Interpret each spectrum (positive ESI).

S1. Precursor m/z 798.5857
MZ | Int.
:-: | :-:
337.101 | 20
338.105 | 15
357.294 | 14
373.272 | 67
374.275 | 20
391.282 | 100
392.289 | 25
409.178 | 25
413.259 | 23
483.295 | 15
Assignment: Ion formula probably C48H80NO8+. Another ion of the same compound would help confirm this. (p = 0.70). Retention time: 358 s.
Fragment ions: 357.294 C21H41O4+; 391.282 C24H39O4+; 392.289 C27H38NO+; 483.295 C29H41NO5+•

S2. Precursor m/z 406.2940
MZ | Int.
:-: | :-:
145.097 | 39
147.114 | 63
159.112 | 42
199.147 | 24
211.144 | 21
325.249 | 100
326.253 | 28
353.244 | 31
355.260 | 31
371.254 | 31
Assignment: C24H40NO4+; most likely C24H36O4 as [M+NH4]+. No structure assigned. Some main peaks are unassigned, so the spectrum may be mixed. Retention time: 363 s.

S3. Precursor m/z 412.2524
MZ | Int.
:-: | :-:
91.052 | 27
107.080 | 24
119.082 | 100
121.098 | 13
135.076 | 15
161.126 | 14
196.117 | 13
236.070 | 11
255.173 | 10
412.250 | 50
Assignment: Low-mass fragments fit 107.080 C3H11N2O2+. Retention time: 363 s.

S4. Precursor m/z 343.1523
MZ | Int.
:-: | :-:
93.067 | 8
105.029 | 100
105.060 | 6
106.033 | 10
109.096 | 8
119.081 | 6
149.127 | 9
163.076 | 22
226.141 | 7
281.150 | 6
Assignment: The ion is C20H23O5+. A better scan would help confirm this. Some main peaks are unassigned, so the spectrum may be mixed. Retention time: 367 s.

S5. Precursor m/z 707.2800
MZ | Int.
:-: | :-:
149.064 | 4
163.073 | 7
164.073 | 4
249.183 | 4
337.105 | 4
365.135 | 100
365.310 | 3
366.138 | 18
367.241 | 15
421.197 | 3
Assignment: Ion formula probably C40H44NaO10+. Another ion of the same compound would help confirm this. (p = 0.71). Retention time: 369 s.
Fragment ions: 163.073 C10H11O2+; 249.183 C16H25O2+; 365.135 C22H21O5+

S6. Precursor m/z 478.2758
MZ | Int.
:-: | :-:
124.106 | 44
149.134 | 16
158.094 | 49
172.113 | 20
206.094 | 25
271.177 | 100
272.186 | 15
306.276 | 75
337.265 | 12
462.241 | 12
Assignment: Unassigned. Retention time: 370 s.

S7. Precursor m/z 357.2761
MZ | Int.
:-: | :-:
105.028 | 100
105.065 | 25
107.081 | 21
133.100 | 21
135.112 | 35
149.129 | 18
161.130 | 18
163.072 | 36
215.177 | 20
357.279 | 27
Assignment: Ion formula probably C24H37O2+. Some main peaks are unassigned, so the spectrum may be mixed. Retention time: 373 s.

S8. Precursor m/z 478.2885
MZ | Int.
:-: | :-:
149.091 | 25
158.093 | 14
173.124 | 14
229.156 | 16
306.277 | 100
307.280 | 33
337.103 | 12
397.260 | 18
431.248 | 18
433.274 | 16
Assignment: Ion formula probably C23H45NO7P+. A better scan would help confirm this. Retention time: 373 s.

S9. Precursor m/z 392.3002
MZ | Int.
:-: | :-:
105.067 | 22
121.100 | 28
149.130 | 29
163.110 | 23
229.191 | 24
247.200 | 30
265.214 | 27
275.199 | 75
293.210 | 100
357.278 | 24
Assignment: Low-mass fragments fit 149.130 C11H17+, 121.100 C9H13+. Formula candidates: C20H42NO6+, score 0.43. Retention time: 374 s.

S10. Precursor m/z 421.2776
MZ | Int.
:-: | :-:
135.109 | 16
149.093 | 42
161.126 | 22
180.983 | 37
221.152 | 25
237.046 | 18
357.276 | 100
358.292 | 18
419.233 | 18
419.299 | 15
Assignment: No annotation. Retention time: 377 s.

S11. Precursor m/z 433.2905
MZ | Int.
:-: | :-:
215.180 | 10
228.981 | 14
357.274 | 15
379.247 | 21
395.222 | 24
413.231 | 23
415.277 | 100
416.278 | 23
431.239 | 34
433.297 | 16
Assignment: Neutral losses: H2O to 415.277. Retention time: 378 s.

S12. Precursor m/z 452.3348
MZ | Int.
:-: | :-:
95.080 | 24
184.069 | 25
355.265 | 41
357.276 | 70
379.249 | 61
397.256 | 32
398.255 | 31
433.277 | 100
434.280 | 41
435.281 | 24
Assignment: Ion formula probably C26H46NO5+. Some main peaks are unassigned, so the spectrum may be mixed. Retention time: 378 s.

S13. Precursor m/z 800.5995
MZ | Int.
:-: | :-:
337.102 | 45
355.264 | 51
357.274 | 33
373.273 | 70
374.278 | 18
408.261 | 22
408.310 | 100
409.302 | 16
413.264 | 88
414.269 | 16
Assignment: Ion formula probably C48H82NO8+. (p = 0.62). Retention time: 380 s.
Fragment ions: 337.102 C20H17O5+; 357.274 C24H37O2+; 373.273 C27H35N+•; 408.261 C27H36O3+•; 413.264 C26H37O4+

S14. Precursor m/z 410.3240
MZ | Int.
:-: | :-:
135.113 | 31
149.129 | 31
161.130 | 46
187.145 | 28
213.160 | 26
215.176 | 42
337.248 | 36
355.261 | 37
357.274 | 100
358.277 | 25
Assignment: The ion is C24H44NO4+. Retention time: 382 s.

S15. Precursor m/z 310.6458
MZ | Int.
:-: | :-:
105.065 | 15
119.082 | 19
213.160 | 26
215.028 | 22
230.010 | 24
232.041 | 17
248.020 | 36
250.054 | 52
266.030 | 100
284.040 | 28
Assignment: Low-mass fragments fit 105.065 C3H9N2O2+. Retention time: 384 s.

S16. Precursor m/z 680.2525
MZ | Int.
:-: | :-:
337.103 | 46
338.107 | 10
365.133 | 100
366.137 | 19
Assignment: Formula candidates: C32H42NO15+, score 0.35. Retention time: 385 s.

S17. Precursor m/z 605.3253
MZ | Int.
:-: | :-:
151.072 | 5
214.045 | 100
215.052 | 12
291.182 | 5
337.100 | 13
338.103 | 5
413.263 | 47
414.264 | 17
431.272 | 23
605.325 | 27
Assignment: Ion formula probably C29H51NO10P+. The selected precursor is its M+1 isotope peak. (p = 0.71). Retention time: 387 s.

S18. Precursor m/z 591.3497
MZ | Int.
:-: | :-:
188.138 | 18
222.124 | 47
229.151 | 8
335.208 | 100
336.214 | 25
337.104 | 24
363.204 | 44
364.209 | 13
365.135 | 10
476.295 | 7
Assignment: Ion formula probably C34H47N4O5+. (p = 0.63). Retention time: 388 s.
Fragment ions: 188.138 C8H18N3O2+; 222.124 C13H18O3+•; 229.151 C11H21N2O3+; 335.208 C22H27N2O+; 336.214 C19H30NO4+; 337.104 C20H17O5+; 363.204 C23H27N2O2+; 365.135 C22H21O5+

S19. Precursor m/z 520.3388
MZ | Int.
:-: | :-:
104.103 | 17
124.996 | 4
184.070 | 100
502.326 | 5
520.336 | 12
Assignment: C26H51NO7P+; most likely C26H50NO7P as [M+H]+. No structure assigned. (p = 0.98). Retention time: 389 s.
Fragment ions: 184.070 C5H15NO4P+; 502.326 C26H49NO6P+ (H2O lost); 520.336 C26H51NO7P+ precursor

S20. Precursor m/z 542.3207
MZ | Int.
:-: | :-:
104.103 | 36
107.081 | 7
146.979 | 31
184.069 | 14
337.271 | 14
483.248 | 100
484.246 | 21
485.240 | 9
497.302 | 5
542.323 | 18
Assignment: The ion is C26H50NNaO7P+. A better scan would help confirm this. Retention time: 390 s.

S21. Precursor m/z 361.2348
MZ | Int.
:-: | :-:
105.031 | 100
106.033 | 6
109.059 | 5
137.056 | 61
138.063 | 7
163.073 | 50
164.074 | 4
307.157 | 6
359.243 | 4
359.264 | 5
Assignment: Formula candidates: C20H34NaO4+, score 0.09. Retention time: 391 s.

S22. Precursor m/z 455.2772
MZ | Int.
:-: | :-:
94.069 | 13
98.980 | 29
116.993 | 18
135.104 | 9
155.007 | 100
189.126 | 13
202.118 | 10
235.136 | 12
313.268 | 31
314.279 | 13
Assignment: Ion formula probably C21H44O8P+. A better scan would help confirm this. Some main peaks are unassigned, so the spectrum may be mixed. Retention time: 393 s.

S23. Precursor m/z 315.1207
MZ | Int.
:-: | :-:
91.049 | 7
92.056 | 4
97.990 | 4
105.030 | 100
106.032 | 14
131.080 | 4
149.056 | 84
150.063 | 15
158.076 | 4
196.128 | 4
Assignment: The ion is C18H19O5+. Some main peaks are unassigned, so the spectrum may be mixed. Retention time: 394 s.

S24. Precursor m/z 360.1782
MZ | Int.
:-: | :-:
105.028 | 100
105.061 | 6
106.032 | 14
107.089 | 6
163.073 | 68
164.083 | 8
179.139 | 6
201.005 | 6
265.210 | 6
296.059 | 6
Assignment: The ion is C20H26NO5+. Some main peaks are unassigned, so the spectrum may be mixed. Retention time: 395 s.

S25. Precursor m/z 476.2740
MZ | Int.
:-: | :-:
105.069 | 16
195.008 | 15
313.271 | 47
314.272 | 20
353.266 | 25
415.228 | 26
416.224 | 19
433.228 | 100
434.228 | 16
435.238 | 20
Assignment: C21H44NNaO7P+; most likely C21H44NO7P as [M+Na]+. No structure assigned. (p = 0.77). Retention time: 400 s.
Fragment ions: 105.069 C8H9+; 313.271 C19H37O3+ (C2H7NNaO4P lost); 433.228 C19H39NaO7P+ (C2H5N lost)

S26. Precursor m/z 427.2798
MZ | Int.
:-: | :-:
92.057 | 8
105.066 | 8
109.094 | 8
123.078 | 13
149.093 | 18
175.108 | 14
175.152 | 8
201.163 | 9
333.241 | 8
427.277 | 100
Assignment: The ion is C25H40NaO4+. Another ion of the same compound would help confirm this. Retention time: 403 s.

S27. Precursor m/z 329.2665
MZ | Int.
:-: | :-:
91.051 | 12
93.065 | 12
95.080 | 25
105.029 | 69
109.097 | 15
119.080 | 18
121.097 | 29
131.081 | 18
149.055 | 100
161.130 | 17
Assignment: Low-mass fragments fit 119.080 C4H11N2O2+. Retention time: 404 s.

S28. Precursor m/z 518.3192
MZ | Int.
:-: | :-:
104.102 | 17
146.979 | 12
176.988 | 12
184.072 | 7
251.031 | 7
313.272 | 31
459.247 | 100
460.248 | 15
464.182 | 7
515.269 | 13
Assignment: The ion is C24H50NNaO7P+. Retention time: 404 s.

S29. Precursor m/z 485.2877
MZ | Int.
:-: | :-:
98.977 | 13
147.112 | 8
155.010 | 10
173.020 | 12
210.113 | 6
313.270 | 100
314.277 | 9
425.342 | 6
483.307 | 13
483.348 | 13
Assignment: Likely the lipid LPG 16:0 (C22H45O9P, [M+H]+). (p = 0.74). Retention time: 406 s.
Fragment ions: 313.270 C19H37O3+ (C3H9O6P lost)

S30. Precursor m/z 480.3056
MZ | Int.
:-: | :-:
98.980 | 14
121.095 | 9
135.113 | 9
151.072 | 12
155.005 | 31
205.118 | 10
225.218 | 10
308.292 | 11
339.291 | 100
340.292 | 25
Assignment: The ion is C23H47NO7P+. Retention time: 407 s.

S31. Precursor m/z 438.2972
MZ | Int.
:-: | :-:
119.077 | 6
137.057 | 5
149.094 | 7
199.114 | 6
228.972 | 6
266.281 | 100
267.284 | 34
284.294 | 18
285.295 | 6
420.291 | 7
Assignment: A weak lead: LPE O-16:1, C21H44NO6P, [M+H]+. (p = 0.61). Retention time: 409 s.
Fragment ions: 149.094 C10H13O+; 266.281 C18H36N+ (C3H9O6P lost)

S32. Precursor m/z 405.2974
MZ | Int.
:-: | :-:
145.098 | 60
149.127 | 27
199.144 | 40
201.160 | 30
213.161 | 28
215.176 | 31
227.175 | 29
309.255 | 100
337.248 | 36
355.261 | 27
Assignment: The ion is C25H41O4+. A better scan would help confirm this. Retention time: 413 s.

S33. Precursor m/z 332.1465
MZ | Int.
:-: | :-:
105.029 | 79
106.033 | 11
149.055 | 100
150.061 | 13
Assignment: Ion formula probably C18H22NO5+. Another ion of the same compound would help confirm this. Some main peaks are unassigned, so the spectrum may be mixed. Retention time: 413 s.

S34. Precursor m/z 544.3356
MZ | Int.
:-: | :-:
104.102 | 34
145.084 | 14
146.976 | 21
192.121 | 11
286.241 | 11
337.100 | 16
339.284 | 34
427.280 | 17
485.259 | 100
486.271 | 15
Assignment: Ion formula probably C26H52NNaO7P+. (p = 0.58). Retention time: 414 s.
Fragment ions: 145.084 C7H13O3+; 192.121 C8H18NO4+; 485.259 C23H43NaO7P+ (C3H9N lost)

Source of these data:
Sample origin: Mus musculus
Instrument: maXis
Sample metadata: material: feces; strain: C57BL/6NHsd
Data set: Letrozole Treated Mice Fecal Metabolome
